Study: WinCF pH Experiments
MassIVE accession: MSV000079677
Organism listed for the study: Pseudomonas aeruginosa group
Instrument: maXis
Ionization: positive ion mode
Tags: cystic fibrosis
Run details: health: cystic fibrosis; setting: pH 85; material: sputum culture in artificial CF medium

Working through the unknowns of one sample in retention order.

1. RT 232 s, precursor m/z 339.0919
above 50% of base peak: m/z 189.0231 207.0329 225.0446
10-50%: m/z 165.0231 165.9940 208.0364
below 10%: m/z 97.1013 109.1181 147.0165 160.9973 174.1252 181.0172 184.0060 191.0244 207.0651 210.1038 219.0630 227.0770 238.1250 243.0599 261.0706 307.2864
Likely siloxane background ion.

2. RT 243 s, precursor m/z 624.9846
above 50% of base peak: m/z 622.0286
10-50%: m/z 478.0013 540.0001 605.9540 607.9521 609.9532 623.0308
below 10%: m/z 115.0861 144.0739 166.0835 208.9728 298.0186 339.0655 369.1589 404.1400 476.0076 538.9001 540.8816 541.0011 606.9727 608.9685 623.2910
Fragments with one fitting formula: 115.0861 C5H11N2O+. No formula scored well. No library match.

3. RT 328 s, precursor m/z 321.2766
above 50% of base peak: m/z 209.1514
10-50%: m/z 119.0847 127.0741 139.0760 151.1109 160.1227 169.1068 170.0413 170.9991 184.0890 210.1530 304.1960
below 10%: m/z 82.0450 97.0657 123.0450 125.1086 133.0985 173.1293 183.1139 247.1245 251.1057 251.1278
Fragments with one fitting formula: 119.0847 C9H11+, 97.0657 C6H9O+. No formula scored well. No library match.

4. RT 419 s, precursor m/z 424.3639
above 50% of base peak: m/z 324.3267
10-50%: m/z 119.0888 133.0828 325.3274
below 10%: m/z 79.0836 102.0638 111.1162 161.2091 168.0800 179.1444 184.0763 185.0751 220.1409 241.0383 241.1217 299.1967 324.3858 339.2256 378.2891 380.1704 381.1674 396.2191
Tentative composition C22H50NO6+. This scan alone may not settle the call.
Annotated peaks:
- 324.3267 C21H42NO+ loss of CH8O5
- 111.1162 C8H15+

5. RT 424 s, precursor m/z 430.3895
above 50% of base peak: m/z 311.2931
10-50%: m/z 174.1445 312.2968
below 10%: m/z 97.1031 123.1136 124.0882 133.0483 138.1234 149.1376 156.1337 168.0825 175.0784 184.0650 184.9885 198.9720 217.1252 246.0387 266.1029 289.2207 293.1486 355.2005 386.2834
Tentative composition C25H52NO4+.
Annotated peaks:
- 311.2931 C20H39O2+ loss of C5H13NO2
- 133.0483 C5H9O4+

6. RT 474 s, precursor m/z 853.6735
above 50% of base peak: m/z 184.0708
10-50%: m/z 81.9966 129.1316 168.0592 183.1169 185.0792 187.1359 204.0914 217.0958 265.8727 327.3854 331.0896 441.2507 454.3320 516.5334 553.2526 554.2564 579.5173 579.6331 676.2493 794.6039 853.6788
Tentative composition C49H94N2O7P+. This scan alone may not settle the call.

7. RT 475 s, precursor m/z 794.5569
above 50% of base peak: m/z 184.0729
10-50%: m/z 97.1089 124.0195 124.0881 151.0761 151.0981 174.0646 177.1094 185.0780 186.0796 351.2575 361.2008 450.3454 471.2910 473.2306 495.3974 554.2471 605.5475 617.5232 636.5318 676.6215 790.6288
Fragments with one fitting formula: 151.0761 C9H11O2+. No formula scored well. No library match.

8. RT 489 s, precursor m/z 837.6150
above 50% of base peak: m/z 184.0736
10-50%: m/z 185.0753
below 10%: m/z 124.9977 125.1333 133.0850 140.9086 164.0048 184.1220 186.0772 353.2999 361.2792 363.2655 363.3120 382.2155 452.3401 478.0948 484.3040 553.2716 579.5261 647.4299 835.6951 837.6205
C47H86N2O8P+; most likely C47H82NO8P as [M+NH4]+. No structure assigned.
Annotated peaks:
- 837.6205 C47H86N2O8P+ (precursor)
- 484.3040 C22H47NO8P+
- 184.0736 C5H15NO4P+
- 125.1333 C9H17+

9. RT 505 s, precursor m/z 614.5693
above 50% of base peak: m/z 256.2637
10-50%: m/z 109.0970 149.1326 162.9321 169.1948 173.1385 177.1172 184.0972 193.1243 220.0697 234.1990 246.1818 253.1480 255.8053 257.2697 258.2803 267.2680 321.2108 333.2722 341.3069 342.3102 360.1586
Tentative composition C37H76NO5+.

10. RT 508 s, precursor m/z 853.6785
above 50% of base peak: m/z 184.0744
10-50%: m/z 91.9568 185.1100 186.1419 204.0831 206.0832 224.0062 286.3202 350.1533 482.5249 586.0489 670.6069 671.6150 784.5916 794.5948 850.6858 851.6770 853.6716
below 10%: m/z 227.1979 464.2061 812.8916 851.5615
Tentative composition C49H94N2O7P+.

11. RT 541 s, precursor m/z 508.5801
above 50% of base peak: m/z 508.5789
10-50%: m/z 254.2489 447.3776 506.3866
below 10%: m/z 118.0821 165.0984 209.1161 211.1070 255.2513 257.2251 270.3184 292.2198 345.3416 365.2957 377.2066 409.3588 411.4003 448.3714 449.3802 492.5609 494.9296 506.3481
Tentative composition C35H74N+. This scan alone may not settle the call.

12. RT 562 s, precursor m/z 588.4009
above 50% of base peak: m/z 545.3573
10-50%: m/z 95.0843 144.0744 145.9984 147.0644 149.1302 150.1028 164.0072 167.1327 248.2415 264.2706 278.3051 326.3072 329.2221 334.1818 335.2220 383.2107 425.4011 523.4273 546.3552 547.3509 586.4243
A weak lead: PE O-24:0, C29H60NO7P, [M+Na]+.
Annotated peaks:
- 546.3552 C26H54NNaO7P+ loss of C3H6
- 545.3573 C27H55NaO7P+ loss of C2H5N
- 425.4011 C27H53O3+ loss of C2H7NNaO4P
- 164.0072 C2H8NNaO4P+
- 150.1028 C10H14O+•
- 147.0644 C6H11O4+
- 145.9984 C2H6NNaO3P+

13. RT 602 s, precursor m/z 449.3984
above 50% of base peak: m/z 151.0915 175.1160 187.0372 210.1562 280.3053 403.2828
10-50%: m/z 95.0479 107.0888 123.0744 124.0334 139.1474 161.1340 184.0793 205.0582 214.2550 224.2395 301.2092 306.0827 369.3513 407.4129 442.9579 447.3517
Tentative composition C29H53O3+. Some main peaks are unassigned, so the spectrum may be mixed.

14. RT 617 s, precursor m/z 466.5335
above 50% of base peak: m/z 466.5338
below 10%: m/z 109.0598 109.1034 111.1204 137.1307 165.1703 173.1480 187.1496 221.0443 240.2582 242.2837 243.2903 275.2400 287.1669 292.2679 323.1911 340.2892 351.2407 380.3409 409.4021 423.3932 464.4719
Tentative composition C32H68N+. This scan alone may not settle the call.

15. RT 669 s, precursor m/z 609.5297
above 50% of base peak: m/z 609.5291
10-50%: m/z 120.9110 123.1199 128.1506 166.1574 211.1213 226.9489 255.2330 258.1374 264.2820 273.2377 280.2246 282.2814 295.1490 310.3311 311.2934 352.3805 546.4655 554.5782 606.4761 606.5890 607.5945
Ion formula C38H70N2NaO2+; adduct and structure open. This ion alone may not settle the call.

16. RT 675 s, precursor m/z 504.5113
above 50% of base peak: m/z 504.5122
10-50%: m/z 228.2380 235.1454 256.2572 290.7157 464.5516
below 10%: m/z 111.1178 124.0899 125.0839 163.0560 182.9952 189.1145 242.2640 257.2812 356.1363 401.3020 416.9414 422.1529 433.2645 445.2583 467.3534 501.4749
Ion formula C32H67NNaO+; adduct and structure open. This ion alone may not settle the call.

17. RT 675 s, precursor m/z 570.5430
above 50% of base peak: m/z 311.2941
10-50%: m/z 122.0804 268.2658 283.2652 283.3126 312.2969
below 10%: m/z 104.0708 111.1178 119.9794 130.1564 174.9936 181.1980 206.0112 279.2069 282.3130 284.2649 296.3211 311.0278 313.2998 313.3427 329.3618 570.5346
Tentative composition C35H72NO4+. This scan alone may not settle the call.
Annotated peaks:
- 311.2941 C20H39O2+

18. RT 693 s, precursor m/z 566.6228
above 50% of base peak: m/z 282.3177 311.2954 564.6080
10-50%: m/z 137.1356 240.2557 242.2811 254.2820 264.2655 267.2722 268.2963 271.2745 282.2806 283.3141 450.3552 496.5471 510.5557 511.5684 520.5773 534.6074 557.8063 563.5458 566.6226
Tentative composition C38H80NO+. This scan alone may not settle the call. Some main peaks are unassigned, so the spectrum may be mixed.

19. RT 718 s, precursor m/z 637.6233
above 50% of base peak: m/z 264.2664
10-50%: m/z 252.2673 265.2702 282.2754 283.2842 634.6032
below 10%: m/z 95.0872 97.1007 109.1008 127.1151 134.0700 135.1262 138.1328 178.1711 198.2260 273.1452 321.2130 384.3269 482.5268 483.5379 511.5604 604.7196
Tentative composition C40H81N2O3+. This scan alone may not settle the call.

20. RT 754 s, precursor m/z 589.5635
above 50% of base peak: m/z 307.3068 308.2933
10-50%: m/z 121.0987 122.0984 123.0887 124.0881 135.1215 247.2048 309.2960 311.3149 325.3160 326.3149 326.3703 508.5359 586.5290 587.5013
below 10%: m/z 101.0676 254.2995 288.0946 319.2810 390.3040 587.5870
Tentatively Ethylene dioleamide, CCCCCCCCC=CCCCCCCCC(=O)NCCNC(=O)CCCCCCCC=CCCCCCCCC or a related isomer (C38H72N2O2, [M+H]+). Some main peaks are unassigned, so the spectrum may be mixed.

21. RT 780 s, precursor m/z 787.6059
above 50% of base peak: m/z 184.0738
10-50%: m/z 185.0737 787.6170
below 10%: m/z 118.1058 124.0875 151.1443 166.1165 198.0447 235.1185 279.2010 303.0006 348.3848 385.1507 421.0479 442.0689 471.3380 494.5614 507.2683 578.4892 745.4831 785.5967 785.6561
Tentative composition C44H85NO8P+. What was isolated is the M+1 isotope of that ion.

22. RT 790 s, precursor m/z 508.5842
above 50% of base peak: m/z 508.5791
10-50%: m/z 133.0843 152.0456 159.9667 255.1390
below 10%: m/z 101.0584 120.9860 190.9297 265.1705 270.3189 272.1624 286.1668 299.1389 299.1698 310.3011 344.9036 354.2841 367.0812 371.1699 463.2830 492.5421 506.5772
Tentative composition C35H74N+. This scan alone may not settle the call.
